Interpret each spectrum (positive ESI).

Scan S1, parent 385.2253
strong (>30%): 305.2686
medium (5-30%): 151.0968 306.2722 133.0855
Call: Tentatively 2-[2-(2-undecoxyethoxy)ethoxy]ethyl hydrogen sulfate, CCCCCCCCCCCOCCOCCOCCOS(=O)(=O)O or a related isomer (C17H36O7S, [M+H]+). Estimated probability 0.62. Observed at 324 s.
Ranked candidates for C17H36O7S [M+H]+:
- 2-[2-(2-undecoxyethoxy)ethoxy]ethyl hydrogen sulfate, CCCCCCCCCCCOCCOCCOCCOS(=O)(=O)O, p=0.62
- other, p=0.38
Fragment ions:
- 305.2686 C17H37O4+ (loss of SO3)
- 151.0968 C6H15O4+
- 133.0855 C6H13O3+

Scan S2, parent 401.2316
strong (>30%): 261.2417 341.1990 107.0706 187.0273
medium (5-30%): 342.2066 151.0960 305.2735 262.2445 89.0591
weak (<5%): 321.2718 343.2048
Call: Ion formula probably C24H33O5+. A better scan would help confirm this. Some main peaks are unassigned, so the spectrum may be mixed. Observed at 310 s.

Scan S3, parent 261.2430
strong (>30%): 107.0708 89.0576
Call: Ion formula probably C15H33O3+. Estimated probability 0.61. Observed at 307 s.
Fragment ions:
- 107.0708 C4H11O3+

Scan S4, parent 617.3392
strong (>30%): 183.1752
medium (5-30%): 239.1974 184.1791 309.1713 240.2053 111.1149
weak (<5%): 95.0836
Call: Ion formula probably C28H57O10S2+. Another ion of the same compound would help confirm this. Estimated probability 0.88. Observed at 295 s.
Fragment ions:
- 183.1752 C12H23O+

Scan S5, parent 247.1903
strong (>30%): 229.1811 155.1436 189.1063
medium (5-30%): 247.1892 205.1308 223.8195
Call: Likely the lipid MG 10:0 (C13H26O4, [M+H]+). Estimated probability 0.80. Observed at 305 s.
Fragment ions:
- 247.1892 C13H27O4+ (precursor)
- 229.1811 C13H25O3+ (loss of H2O)
- 155.1436 C10H19O+ (loss of C3H8O3)

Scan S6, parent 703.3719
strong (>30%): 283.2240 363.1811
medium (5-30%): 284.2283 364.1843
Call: Ion formula probably C30H64NaO12S2+. Estimated probability 0.86. Observed at 309 s.

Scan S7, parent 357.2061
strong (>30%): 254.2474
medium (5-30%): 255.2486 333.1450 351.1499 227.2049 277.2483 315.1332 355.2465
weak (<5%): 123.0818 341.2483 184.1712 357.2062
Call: Ion formula probably C20H30NaO4+. Another ion of the same compound would help confirm this. Some main peaks are unassigned, so the spectrum may be mixed. Observed at 297 s.

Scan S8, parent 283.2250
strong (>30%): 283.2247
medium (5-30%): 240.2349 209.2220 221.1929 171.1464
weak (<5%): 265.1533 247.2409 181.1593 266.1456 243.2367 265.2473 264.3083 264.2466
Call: Ion formula probably C15H32NaO3+. Another ion of the same compound would help confirm this. Observed at 310 s.

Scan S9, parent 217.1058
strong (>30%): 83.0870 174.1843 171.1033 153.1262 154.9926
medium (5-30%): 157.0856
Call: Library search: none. No confident formula. Precursor loses C2H4O2 to 157.0856. Observed at 270 s.

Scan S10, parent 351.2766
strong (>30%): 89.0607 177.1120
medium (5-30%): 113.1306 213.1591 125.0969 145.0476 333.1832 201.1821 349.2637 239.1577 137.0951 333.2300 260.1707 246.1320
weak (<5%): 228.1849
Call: Ion formula probably C18H39O6+. A better scan would help confirm this. Estimated probability 0.72. Observed at 312 s.
Ranked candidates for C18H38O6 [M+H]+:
- 3,6,9,12,15-Pentaoxatricosan-1-ol, CCCCCCCCOCCOCCOCCOCCOCCO, p=0.24
- other, p=0.76
Fragment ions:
- 177.1120 C8H17O4+
- 137.0951 C9H13O+
- 125.0969 C8H13O+
- 89.0607 C4H9O2+

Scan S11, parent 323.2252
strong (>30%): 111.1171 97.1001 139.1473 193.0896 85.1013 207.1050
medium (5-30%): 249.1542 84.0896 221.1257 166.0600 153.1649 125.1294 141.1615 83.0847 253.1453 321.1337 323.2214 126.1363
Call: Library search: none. Ranked ion formulas (unconfirmed): C16H35O4S+ 0.15. Low-mass fragments fit 139.1473 C10H19+, 111.1171 C8H15+, 97.1001 C7H13+, 85.1013 C6H13+, 83.0847 C6H11+. Observed at 311 s.

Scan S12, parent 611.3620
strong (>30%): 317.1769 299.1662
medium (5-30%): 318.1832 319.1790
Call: Ion formula probably C28H60NaO8S2+. Estimated probability 0.67. Observed at 276 s.

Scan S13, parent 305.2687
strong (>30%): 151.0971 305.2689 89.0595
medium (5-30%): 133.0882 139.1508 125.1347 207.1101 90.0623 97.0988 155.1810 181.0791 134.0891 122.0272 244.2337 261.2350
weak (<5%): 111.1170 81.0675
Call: Likely formula C17H36O4 ([M+H]+, ion C17H37O4+). A better scan would help confirm this. Estimated probability 0.87. Observed at 321 s.
Ranked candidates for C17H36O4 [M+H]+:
- 2-[2-(2-undecoxyethoxy)ethoxy]ethanol, CCCCCCCCCCCOCCOCCOCCO, p=0.24
- 2-[2-[2-(3-methyldecoxy)ethoxy]ethoxy]ethanol, CCCCCCCC(C)CCOCCOCCOCCO, p=0.05
- 2-[2-(2-undecan-5-yloxyethoxy)ethoxy]ethanol, CCCCCCC(CCCC)OCCOCCOCCO, p=0.04
- 2-[2-[2-(2-methyldecoxy)ethoxy]ethoxy]ethanol, CCCCCCCCC(C)COCCOCCOCCO, p=0.03
- other, p=0.64
Fragment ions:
- 305.2689 C17H37O4+ (precursor)
- 151.0971 C6H15O4+
- 111.1170 C8H15+

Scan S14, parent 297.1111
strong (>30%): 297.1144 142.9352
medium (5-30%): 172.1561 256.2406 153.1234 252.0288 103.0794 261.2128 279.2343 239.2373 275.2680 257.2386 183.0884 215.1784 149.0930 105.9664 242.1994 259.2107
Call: Ion formula probably C18H17O4+. Another ion of the same compound would help confirm this. Some main peaks are unassigned, so the spectrum may be mixed. Observed at 287 s.

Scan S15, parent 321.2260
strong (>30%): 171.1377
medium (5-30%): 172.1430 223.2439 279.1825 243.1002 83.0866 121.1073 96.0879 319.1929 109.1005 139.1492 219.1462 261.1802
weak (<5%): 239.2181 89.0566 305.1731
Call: [M+H]+ of C16H32O6, probably 2-[2-[2-(2-hydroxyethoxy)ethoxy]ethoxy]ethyl octanoate, CCCCCCCC(=O)OCCOCCOCCOCCO. A better scan would help confirm this. Estimated probability 0.74. Observed at 290 s.
Ranked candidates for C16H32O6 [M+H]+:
- 2-[2-[2-(2-hydroxyethoxy)ethoxy]ethoxy]ethyl octanoate, CCCCCCCC(=O)OCCOCCOCCOCCO, p=0.74
- other, p=0.26
Fragment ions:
- 171.1377 C10H19O2+ (*CCOC(=O)CCCCCCC)
- 139.1492 C10H19+
- 109.1005 C8H13+
- 83.0866 C6H11+

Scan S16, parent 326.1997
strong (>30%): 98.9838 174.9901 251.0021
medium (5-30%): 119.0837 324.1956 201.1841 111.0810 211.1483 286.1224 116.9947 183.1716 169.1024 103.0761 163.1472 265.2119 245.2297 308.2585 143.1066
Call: Ion formula probably C14H32NO5S+. Another ion of the same compound would help confirm this. Some main peaks are unassigned, so the spectrum may be mixed. Observed at 295 s.

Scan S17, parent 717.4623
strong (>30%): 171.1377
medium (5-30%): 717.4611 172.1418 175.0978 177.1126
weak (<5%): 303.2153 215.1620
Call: [M+H]+ of C34H68O15, probably CCCCCCCC(=O)OCCOCCOCCOCCOCCOCCOCCOCCOCCOCCOCCOCCOCCO. Class: Fatty Acyls. Estimated probability 0.71. Observed at 303 s.
Ranked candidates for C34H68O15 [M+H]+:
- CCCCCCCC(=O)OCCOCCOCCOCCOCCOCCOCCOCCOCCOCCOCCOCCOCCO, p=0.71
- other, p=0.29
Fragment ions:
- 717.4611 C34H69O15+ (precursor)
- 303.2153 C16H31O5+ (*CCOCCOCCOCCOC(=O)CCCCCCC)
- 215.1620 C12H23O3+ (*CCOCCOC(=O)CCCCCCC)
- 177.1126 C8H17O4+ (*CCOCCOCCOCCO)
- 171.1377 C10H19O2+ (*CCOC(=O)CCCCCCC)

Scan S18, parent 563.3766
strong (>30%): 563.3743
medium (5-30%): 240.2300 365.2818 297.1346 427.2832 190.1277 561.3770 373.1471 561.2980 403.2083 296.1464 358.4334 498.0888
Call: Ion formula probably C27H56NaO10+. Another ion of the same compound would help confirm this. Some main peaks are unassigned, so the spectrum may be mixed. Observed at 284 s.

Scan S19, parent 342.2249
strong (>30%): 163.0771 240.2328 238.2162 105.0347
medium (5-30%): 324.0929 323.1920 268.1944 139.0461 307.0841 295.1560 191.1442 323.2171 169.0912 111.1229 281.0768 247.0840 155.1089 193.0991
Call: Ion formula probably C18H32NO5+. A better scan would help confirm this. Some main peaks are unassigned, so the spectrum may be mixed. Observed at 269 s.

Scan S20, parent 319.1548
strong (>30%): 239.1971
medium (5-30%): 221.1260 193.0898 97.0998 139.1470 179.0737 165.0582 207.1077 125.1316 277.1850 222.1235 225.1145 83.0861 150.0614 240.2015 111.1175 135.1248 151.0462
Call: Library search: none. No confident formula. Precursor loses SO3 to 239.1971. Low-mass fragments fit 139.1470 C10H19+, 125.1316 C9H17+, 111.1175 C8H15+, 97.0998 C7H13+, 83.0861 C6H11+. Observed at 298 s.

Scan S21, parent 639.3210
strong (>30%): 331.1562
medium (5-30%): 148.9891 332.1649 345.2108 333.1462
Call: Composition C28H56NaO10S2+; not identified further. A better scan would help confirm this. Estimated probability 0.91. Observed at 295 s.
Fragment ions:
- 345.2108 C18H33O4S+
- 148.9891 C4H5O4S+

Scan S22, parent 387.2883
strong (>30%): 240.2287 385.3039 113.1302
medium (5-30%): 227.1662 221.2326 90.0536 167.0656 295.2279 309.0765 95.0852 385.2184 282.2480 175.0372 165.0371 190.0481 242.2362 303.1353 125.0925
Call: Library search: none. No confident formula. Low-mass fragments fit 95.0852 C7H11+, 90.0536 C3H8NO2+. Observed at 272 s.

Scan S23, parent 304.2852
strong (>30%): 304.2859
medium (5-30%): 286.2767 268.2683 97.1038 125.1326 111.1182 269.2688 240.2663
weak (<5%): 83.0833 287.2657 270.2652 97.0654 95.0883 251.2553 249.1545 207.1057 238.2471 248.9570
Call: Ion formula probably C17H38NO3+. Observed at 317 s.

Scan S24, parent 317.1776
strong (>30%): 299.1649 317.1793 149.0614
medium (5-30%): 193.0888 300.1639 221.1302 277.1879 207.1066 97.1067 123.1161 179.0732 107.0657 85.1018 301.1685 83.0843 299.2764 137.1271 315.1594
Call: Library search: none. No confident formula. Low-mass fragments fit 85.1018 C6H13+, 83.0843 C6H11+. Observed at 267 s.

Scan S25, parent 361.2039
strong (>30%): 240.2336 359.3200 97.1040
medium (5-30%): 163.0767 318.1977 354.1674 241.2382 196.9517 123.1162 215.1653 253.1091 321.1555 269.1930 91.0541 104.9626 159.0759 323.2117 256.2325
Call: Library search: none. No confident formula. Precursor loses HNCO to 318.1977. Low-mass fragments fit 91.0541 C7H7+. Possible markers: 91.0541 (benzyl or tropylium). Observed at 289 s.

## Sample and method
Source: Homo sapiens
MS platform: maXis
Preparation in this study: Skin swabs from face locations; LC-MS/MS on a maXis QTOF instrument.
Treatment: Colgate facial cleanser
Time: day 14, 24 hours after use
Material: facial skin swab
Study: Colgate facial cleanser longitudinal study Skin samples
Keywords: Facial cleanser, skin, temporal
Repository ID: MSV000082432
